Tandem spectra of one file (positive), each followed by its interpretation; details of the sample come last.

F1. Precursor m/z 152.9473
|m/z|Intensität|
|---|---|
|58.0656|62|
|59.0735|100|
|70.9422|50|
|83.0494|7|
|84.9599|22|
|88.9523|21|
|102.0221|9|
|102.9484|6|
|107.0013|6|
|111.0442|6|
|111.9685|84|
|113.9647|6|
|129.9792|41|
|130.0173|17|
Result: Formula: undetermined. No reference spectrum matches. Retention 450 s.

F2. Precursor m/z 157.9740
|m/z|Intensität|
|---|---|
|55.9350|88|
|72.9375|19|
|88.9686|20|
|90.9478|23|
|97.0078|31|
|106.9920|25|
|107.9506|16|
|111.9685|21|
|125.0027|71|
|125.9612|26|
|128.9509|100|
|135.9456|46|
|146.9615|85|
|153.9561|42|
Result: Reads as inorganic or metal-containing ion. Retention 413 s.

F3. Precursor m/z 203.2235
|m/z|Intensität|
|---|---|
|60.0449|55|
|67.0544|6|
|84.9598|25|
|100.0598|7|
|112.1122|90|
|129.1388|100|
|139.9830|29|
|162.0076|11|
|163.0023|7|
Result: [M+H]+ of C10H26N4: Spermine, NCCCNCCCCNCCCN, or an isomer much like it. Much of the strong signal is not assigned to this ion. Retention 481 s.

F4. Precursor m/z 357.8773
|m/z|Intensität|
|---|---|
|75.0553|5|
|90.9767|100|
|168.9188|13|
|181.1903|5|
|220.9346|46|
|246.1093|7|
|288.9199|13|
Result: Reads as inorganic or metal-containing ion. Retention 365 s.

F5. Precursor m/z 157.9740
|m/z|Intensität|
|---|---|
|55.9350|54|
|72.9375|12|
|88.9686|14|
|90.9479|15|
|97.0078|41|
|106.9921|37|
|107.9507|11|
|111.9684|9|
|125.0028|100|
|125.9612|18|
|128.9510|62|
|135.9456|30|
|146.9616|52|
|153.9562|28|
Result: Reads as inorganic or metal-containing ion. Retention 472 s.
